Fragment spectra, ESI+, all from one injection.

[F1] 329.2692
(79.0549, 8) C6H7+
(81.0706, 80) C6H9+
(83.0863, 18) C6H11+
(85.0654, 8) C5H9O+
(91.0547, 8) C7H7+
(93.0706, 22) C7H9+
(95.0861, 89) C7H11+
(97.0654, 6) C6H9O+
(97.1017, 13) C7H13+
(98.9847, 6)
(107.0861, 18) C8H11+
(109.1016, 58) C8H13+
(119.0859, 14) C9H11+
(121.1019, 28) C9H13+
(123.1171, 33) C9H15+
(131.0857, 8) C10H11+ loss of C9H26O4
(133.1018, 13) C10H13+ loss of C9H24O4
(135.1166, 25) C10H15+ loss of C9H22O4
(137.1328, 11) C10H17+ loss of C9H20O4
(139.1122, 9) C9H15O+ loss of C10H22O3
(145.1011, 6) C11H13+ loss of C8H24O4
(147.1170, 18) C11H15+ loss of C8H22O4
(149.0962, 13) C10H13O+ loss of C9H24O3
(149.1324, 11) C11H17+ loss of C8H20O4
(159.1173, 8) C12H15+ loss of C7H22O4
(161.1331, 20) C12H17+ loss of C7H20O4
(163.1479, 8) C12H19+ loss of C7H18O4
(165.1276, 11) C11H17O+ loss of C8H20O3
(173.1325, 13) C13H17+ loss of C6H20O4
(179.1435, 12) C12H19O+ loss of C7H18O3
(189.1283, 15)
(193.1602, 6)
(243.2105, 11) C18H27+ loss of CH10O4
(261.2220, 35) C18H29O+ loss of CH8O3
(279.2322, 100) C18H31O2+ loss of CH6O2
(297.2427, 7) C18H33O3+ loss of CH4O
Annotation: Tentatively the lipid FA 18:1;O2 methyl ester (C19H36O4, [M+H]+). It comes off at 9.4 min.

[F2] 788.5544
(79.0549, 8) C6H7+
(81.0544, 5)
(81.0706, 8) C6H9+
(83.0861, 6) C6H11+
(86.0972, 49) C5H12N+
(91.9232, 5)
(93.0704, 6) C7H9+
(95.0862, 10) C7H11+
(97.0652, 7) C6H9O+
(97.1018, 7) C7H13+
(107.0858, 6) C8H11+
(109.1018, 5) C8H13+
(121.1014, 7) C9H13+
(121.1458, 3)
(131.0856, 4) C10H11+
(146.9820, 100) C2H5NaO4P+
(184.0738, 52)
(185.0771, 6)
(210.7915, 4)
(224.1678, 4)
(279.2684, 19) C19H35O+
(321.8613, 4)
(438.9889, 4)
(502.6043, 4)
(605.4936, 36)
(620.0994, 4)
(729.4846, 88) C41H71NaO7P+ loss of C3H9N
(788.5567, 32) C44H80NNaO7P+ precursor
Annotation: Likely the lipid PC O-36:5 (C44H80NO7P, [M+Na]+). It comes off at 10.5 min.

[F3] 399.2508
(81.0706, 16) C6H9+
(83.0864, 33) C6H11+
(95.0862, 22) C7H11+
(97.1016, 14) C7H13+
(98.9849, 17) H4O4P+
(101.0967, 36) C6H13O+
(107.0859, 17) C8H11+
(109.1017, 16) C8H13+
(119.0860, 12) C9H11+
(121.1018, 18) C9H13+
(133.1018, 16) C10H13+
(135.1172, 17) C10H15+
(143.0110, 24) C2H8O5P+
(145.1011, 11) C11H13+
(147.1166, 13) C11H15+
(149.1320, 14) C11H17+
(161.1328, 17) C12H17+
(163.1492, 10) C12H19+
(173.1314, 9)
(175.1482, 12) C13H19+
(187.1484, 8) C14H19+
(189.1639, 15) C14H21+
(194.9355, 20)
(199.0731, 100) C6H16O5P+
(203.1796, 10) C15H23+ loss of C3H17O7P
(215.1798, 19) C16H23+ loss of C2H17O7P
(227.8982, 7)
(229.1962, 7) C17H25+ loss of CH15O7P
(235.1691, 9) C15H23O2+ loss of C3H17O5P
(237.1840, 10)
(243.2107, 8)
(262.9229, 17)
(289.2170, 7)
(299.1621, 43) C12H28O6P+ loss of C6H12O
(381.3105, 27)
(399.2490, 12) C18H40O7P+ precursor
Annotation: Tentatively Tri(butoxyethyl)phosphate, CCCCOCCOP(=O)(OCCOCCCC)OCCOCCCC (C18H39O7P, [M+H]+). Class: Organic phosphoric acids and derivatives. It comes off at 9.7 min.
Structure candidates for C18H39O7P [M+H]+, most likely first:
- Tri(butoxyethyl)phosphate, CCCCOCCOP(=O)(OCCOCCCC)OCCOCCCC: 0.58
- none of these: 0.42

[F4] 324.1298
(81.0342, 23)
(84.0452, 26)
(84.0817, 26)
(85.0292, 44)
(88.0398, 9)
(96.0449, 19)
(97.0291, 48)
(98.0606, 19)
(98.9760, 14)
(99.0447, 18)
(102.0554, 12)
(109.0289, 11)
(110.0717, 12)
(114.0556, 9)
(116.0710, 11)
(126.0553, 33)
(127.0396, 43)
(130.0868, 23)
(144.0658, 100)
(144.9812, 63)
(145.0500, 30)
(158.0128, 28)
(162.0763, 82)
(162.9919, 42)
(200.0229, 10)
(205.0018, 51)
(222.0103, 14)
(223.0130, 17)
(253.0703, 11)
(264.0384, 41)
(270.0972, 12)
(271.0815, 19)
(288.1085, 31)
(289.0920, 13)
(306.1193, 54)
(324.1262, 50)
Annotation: Neutral losses: H2O to 306.1193, 2 H2O to 288.1085, C6H10O5 to 162.0763, C6H12O6 to 144.0658. Low-mass fragments fit 145.0500 C6H9O4+, 144.0658 C6H10NO3+, 130.0868 C6H12NO2+, 127.0396 C6H7O3+, 126.0553 C6H8NO2+, 116.0710 C5H10NO2+, 114.0556 C5H8NO2+, 110.0717 C5H8N3+, 109.0289 C6H5O2+, 102.0554 C4H8NO2+, 99.0447 C5H7O2+, 98.0606 C5H8NO+, 97.0291 C5H5O2+, 96.0449 C5H6NO+, 88.0398 C3H6NO2+, 85.0292 C4H5O2+, 84.0452 C4H6NO+, 81.0342 C5H5O+. Often a marker: 84.0452 (glutamate or glutamine fragment); isomers are possible. It comes off at 0.3 min.

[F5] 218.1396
(82.9593, 5)
(83.0612, 5) C4H7N2+ loss of C7H9N3
(91.9213, 5)
(95.0611, 19) C5H7N2+ loss of C6H9N3
(97.0768, 17) C5H9N2+ loss of C6H7N3
(107.0610, 7) C6H7N2+ loss of C5H9N3
(109.0767, 9) C6H9N2+ loss of C5H7N3
(110.0721, 9) C5H8N3+ loss of C6H8N2
(121.0768, 7) C7H9N2+ loss of C4H7N3
(122.0721, 16) C6H8N3+ loss of C5H8N2
(124.0872, 9) C6H10N3+ loss of C5H6N2
(134.0716, 8) C7H8N3+ loss of C4H8N2
(135.0928, 8) C8H11N2+ loss of C3H5N3
(135.9890, 10)
(136.0511, 9)
(136.0876, 24) C7H10N3+ loss of C4H6N2
(137.0949, 5) C7H11N3+•
(138.1030, 6) C7H12N3+ loss of C4H4N2
(148.0871, 9) C8H10N3+ loss of C3H6N2
(149.0825, 5) C7H9N4+ loss of C4H7N
(150.1028, 12) C8H12N3+ loss of C3H4N2
(160.0879, 15) C9H10N3+ loss of C2H6N2
(162.1288, 5)
(163.0984, 11) C8H11N4+ loss of C3H5N
(175.0977, 27) C9H11N4+ loss of C2H5N
(176.0944, 18) C8H10N5+ loss of C3H6
(176.1191, 14) C10H14N3+ loss of CH2N2
(177.0777, 16)
(177.1131, 47)
(178.1215, 6) C9H14N4+•
(180.0777, 17)
(191.1298, 6) C10H15N4+ loss of HCN
(201.1146, 17) C11H13N4+ loss of NH3
(218.1409, 100) C11H16N5+ precursor
Annotation: Best ion formula, uncertain: C11H16N5+. The call may need more than this one scan. It comes off at 12.2 min.

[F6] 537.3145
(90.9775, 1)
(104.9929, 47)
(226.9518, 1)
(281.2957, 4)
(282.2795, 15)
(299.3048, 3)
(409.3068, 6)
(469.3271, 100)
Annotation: Formula candidates: C26H46N2NaO8+ (87% of fragment height). It comes off at 11.4 min.

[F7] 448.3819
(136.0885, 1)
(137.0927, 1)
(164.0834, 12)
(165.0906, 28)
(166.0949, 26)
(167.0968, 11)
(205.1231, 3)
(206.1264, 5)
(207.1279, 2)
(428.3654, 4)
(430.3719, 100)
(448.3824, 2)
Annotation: Neutral losses: H2O to 430.3719. Formula candidates: C25H54NO3S+ (44% of fragment height). It comes off at 10.9 min.

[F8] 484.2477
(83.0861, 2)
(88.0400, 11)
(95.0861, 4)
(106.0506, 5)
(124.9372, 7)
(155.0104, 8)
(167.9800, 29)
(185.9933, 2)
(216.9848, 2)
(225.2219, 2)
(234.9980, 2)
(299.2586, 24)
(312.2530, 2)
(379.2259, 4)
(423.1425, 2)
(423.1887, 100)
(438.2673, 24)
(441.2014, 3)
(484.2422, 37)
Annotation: Low-mass fragments fit 106.0506 C3H8NO3+, 88.0400 C3H6NO2+. It comes off at 9.0 min.

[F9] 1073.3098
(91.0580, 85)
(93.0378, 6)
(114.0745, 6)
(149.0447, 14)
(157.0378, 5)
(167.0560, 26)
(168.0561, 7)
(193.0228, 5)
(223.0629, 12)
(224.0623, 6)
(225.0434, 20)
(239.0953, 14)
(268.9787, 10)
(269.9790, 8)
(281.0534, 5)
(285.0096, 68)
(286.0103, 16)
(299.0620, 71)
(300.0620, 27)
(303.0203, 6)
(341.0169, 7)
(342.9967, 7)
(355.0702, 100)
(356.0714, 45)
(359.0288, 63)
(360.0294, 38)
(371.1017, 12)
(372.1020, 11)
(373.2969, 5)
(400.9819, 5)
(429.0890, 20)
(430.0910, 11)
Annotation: Reads as siloxane background ion. It comes off at 12.5 min.

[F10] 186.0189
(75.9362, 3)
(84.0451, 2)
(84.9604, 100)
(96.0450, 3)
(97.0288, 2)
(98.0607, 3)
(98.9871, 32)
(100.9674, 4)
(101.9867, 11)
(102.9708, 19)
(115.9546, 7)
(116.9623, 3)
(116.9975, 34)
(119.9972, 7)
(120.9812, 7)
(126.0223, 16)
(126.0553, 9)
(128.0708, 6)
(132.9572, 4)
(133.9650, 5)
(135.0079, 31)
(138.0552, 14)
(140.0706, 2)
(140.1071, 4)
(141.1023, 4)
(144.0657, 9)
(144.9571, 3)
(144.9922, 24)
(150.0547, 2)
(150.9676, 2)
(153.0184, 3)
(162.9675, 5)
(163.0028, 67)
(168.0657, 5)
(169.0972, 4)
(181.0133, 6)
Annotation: Likely calcium adduct ion: CaC4H8N3O3+. It comes off at 0.4 min.

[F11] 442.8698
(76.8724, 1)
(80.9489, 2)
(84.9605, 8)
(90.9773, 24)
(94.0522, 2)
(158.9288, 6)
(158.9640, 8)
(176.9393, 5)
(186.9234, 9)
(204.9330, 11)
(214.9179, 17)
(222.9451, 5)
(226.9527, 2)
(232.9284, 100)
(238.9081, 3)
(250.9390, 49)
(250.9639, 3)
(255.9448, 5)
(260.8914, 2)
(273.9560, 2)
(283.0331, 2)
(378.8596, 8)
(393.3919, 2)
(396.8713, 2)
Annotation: Reads as inorganic or metal-containing ion. It comes off at 13.8 min.

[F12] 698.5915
(79.0550, 6) C6H7+
(81.0705, 20) C6H9+
(83.0864, 9) C6H11+
(91.9218, 10)
(93.0706, 5) C7H9+
(95.0861, 26) C7H11+
(107.0858, 6) C8H11+
(109.1019, 18) C8H13+
(113.0966, 5) C7H13O+
(119.0857, 10) C9H11+
(121.1018, 8) C9H13+
(123.1175, 8) C9H15+
(133.1007, 5) C10H13+
(135.1172, 12) C10H15+
(161.1328, 7) C12H17+
(163.1483, 10) C12H19+
(202.0155, 5)
(243.2100, 7)
(245.2269, 10) C18H29+
(261.2219, 9) C18H29O+
(263.2377, 8) C18H31O+
(335.2585, 10) C21H35O3+
(337.2733, 76)
(338.3178, 5)
(339.2892, 21) C21H39O3+
(599.5037, 86) C39H67O4+ loss of C2H13NO3
(617.5148, 100) C39H69O5+ loss of C2H11NO2
Annotation: Best ion formula, uncertain: C41H80NO7+. It comes off at 11.0 min.

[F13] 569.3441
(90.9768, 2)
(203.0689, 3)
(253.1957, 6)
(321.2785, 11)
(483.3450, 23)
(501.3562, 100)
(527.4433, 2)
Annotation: Neutral losses: C3H2O3 to 483.3450. Formula candidates: C29H49N2O9+ (82% of fragment height); C32H50NaO7+ (89% of fragment height). Assuming C29H49N2O9+: assigned ions: 483.3450 C26H47N2O6+, 321.2785 C21H37O2+, 253.1957 C19H25+. It comes off at 10.5 min.

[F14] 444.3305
(85.0293, 23) C4H5O2+
(89.0603, 65)
(93.0706, 6) C7H9+
(93.0809, 3)
(121.0652, 62) C8H9O+
(133.0862, 52)
(147.0810, 7) C10H11O+
(149.0964, 4)
(165.0913, 38) C10H13O2+
(177.1123, 9)
(209.1181, 18) C12H17O3+
(225.2711, 4)
(227.1266, 6)
(232.0824, 3)
(233.1900, 20) C16H25O+ (*CCOc1ccc(C(C)(C)CC(C)(C)C)cc1)
(249.1529, 3)
(271.1533, 5)
(275.2738, 4)
(277.2158, 17)
(315.1807, 100) C16H27O6+ (*c1ccc(OCCOCCOCCOCCOCCO)cc1)
(377.7381, 4)
(403.1131, 4)
(427.3067, 26) C24H43O6+ loss of NH3
Annotation: [M+NH4]+ of C24H42O6, probably CC(C)(C)CC(C)(C)c1ccc(OCCOCCOCCOCCOCCO)cc1. Class: Benzene and substituted derivatives. It comes off at 9.6 min.
Structure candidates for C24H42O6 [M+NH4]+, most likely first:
- CC(C)(C)CC(C)(C)c1ccc(OCCOCCOCCOCCOCCO)cc1: 0.76
- none of these: 0.24

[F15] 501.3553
(203.0682, 3) C10H12NaO3+
(321.2767, 15) C19H38NaO2+ loss of C10H12O3
(468.3210, 1)
(483.3451, 19) C29H48NaO4+ loss of H2O
(486.3318, 3) C28H47NaO5+•
(501.3559, 100) C29H50NaO5+ precursor
Annotation: Likely formula C29H50O5 ([M+Na]+, ion C29H50NaO5+). Class: Prenol lipids. It comes off at 10.5 min.

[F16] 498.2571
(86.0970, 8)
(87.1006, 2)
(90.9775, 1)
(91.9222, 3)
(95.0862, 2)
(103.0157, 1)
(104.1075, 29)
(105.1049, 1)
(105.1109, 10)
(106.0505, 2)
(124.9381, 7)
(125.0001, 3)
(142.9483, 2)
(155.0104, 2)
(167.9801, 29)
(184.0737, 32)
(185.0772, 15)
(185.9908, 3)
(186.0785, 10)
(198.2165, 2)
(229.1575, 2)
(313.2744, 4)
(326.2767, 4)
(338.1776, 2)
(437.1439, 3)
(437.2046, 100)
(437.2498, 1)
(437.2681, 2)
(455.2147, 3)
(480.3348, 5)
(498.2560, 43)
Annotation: Low-mass fragments fit 104.1075 C5H14NO+, 86.0970 C5H12N+. Often a marker: 104.1075 (choline); isomers are possible. It comes off at 9.4 min.

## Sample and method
MS platform: Q Exactive
Method: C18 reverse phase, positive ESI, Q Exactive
Run type: blank
Dataset: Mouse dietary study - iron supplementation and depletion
